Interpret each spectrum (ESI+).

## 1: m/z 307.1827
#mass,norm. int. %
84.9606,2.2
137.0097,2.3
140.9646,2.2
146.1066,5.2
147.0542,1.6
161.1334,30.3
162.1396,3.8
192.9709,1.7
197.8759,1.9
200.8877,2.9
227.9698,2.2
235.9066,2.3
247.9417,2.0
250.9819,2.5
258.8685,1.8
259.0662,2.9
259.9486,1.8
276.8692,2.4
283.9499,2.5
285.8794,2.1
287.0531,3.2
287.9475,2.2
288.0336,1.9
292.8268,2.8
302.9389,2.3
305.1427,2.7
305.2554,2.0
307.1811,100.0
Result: Tentative composition C20H23N2O+. RT = 496 s

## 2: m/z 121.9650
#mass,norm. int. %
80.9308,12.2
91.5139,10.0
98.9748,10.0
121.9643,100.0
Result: Reads as inorganic or metal-containing ion. This scan alone may not settle the call. Confidence 0.77. RT = 501 s

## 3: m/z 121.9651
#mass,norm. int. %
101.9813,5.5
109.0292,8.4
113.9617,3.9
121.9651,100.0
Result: Reads as inorganic or metal-containing ion. This scan alone may not settle the call. Confidence 0.74. RT = 504 s

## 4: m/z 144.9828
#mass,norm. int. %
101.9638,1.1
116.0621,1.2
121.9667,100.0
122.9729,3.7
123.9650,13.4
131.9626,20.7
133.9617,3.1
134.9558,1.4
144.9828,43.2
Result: Tentative composition C2H7ClO3P+. This scan alone may not settle the call. Some main peaks are unassigned, so the spectrum may be mixed. RT = 514 s

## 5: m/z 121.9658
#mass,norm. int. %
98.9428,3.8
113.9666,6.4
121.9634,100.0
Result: Reads as inorganic or metal-containing ion. Confidence 0.80. RT = 535 s

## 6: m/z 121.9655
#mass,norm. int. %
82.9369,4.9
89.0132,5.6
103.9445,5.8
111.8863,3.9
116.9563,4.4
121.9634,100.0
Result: Reads as inorganic or metal-containing ion. This scan alone may not settle the call. Confidence 0.60. RT = 536 s

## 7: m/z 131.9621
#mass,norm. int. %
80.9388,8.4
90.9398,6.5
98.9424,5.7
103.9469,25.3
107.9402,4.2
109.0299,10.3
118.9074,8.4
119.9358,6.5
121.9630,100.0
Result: Reads as inorganic or metal-containing ion. Confidence 0.80. RT = 542 s

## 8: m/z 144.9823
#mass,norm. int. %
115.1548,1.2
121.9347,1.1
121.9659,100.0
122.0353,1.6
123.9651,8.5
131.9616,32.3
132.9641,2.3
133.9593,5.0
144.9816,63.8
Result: Reads as inorganic or metal-containing ion. Confidence 0.80. RT = 545 s

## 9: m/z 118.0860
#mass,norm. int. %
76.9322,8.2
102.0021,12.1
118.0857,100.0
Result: Tentative composition C5H12NO2+. This scan alone may not settle the call. RT = 556 s

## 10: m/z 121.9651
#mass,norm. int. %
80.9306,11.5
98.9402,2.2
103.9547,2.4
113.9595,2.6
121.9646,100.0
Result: Reads as inorganic or metal-containing ion. Confidence 0.80. RT = 569 s

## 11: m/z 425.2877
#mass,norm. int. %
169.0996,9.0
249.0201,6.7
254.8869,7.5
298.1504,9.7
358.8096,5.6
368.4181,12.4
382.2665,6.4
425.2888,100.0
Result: Tentative composition C22H42NaO6+. Another ion of the same compound would help confirm this. RT = 592 s

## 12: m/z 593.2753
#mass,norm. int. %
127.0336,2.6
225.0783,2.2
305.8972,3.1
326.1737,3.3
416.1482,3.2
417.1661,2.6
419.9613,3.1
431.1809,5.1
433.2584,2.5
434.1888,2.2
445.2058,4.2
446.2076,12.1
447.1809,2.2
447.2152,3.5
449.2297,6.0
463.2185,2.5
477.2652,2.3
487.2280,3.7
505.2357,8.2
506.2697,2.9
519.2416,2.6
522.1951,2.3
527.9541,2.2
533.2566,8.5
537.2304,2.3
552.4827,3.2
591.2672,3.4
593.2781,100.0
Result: Tentative composition C35H37N4O5+. This scan alone may not settle the call. Confidence 0.77. RT = 602 s.
Assigned peaks: 326.1737 = C20H24NO3+ | 416.1482 = C25H22NO5+ loss of C10H15N3 | 434.1888 = C33H24N+ loss of C2H13N3O5 | 506.2697 = C34H36NO3+ loss of CHN3O2 | 519.2416 = C32H31N4O3+ loss of C3H6O2 | 533.2566 = C33H33N4O3+ loss of C2H4O2 | 593.2781 = C35H37N4O5+ precursor

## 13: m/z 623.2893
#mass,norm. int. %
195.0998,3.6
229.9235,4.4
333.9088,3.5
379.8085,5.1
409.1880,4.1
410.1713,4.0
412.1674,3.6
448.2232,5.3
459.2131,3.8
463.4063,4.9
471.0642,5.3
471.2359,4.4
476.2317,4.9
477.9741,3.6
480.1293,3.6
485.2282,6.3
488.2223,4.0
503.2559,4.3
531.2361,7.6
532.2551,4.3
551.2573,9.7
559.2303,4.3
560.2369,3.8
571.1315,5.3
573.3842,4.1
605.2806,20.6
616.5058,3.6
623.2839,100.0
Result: Tentative composition C36H39N4O6+. This scan alone may not settle the call. Confidence 0.78. RT = 606 s.
Assigned peaks: 471.2359 = C28H31N4O3+ loss of C8H8O3 | 476.2317 = C31H30N3O2+ loss of C5H9NO4 | 488.2223 = C33H30NO3+ loss of C3H9N3O3 | 531.2361 = C33H31N4O3+ loss of C3H8O3 | 559.2303 = C34H31N4O4+ loss of C2H8O2 | 623.2839 = C36H39N4O6+ precursor

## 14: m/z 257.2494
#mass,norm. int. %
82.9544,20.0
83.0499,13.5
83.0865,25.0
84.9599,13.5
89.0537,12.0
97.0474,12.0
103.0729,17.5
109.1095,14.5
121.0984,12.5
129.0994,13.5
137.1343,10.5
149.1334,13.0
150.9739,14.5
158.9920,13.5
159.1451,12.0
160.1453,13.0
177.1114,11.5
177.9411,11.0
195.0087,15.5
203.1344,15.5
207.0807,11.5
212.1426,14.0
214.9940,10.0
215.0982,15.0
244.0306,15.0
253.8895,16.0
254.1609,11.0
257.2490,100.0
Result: Ion formula C16H33O2+; adduct and structure open. This scan alone may not settle the call. Some main peaks are unassigned, so the spectrum may be mixed. RT = 608 s

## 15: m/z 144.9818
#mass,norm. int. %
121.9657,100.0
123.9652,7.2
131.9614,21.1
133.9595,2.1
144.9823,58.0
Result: Reads as inorganic or metal-containing ion. Confidence 0.80. RT = 618 s

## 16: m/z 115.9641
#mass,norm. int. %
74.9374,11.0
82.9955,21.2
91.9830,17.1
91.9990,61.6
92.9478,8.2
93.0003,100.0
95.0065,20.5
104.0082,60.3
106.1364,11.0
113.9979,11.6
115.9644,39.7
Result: Reads as inorganic or metal-containing ion. This scan alone may not settle the call. Confidence 0.53. RT = 621 s

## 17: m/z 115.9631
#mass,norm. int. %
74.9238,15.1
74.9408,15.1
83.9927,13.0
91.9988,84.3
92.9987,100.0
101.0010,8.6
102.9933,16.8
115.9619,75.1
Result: Reads as inorganic or metal-containing ion. This scan alone may not settle the call. Confidence 0.64. RT = 650 s

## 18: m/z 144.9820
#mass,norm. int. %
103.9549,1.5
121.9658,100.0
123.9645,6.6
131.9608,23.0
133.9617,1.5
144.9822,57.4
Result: Reads as inorganic or metal-containing ion. Confidence 0.80. RT = 659 s

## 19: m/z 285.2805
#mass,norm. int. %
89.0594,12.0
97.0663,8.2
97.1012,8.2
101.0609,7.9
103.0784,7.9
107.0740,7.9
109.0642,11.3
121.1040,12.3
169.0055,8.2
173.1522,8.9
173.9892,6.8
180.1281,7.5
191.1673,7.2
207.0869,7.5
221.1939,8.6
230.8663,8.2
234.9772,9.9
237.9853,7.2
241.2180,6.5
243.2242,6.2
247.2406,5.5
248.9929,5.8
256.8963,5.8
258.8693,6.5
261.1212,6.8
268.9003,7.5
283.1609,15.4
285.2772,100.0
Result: Ion formula C18H37O2+; adduct and structure open. This scan alone may not settle the call. RT = 668 s

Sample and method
Source: Citrus sinensis
Mass spectrometer: maXis 4G
Extract: ethanol
Material: leaf
Strain: Valencia orange
Project: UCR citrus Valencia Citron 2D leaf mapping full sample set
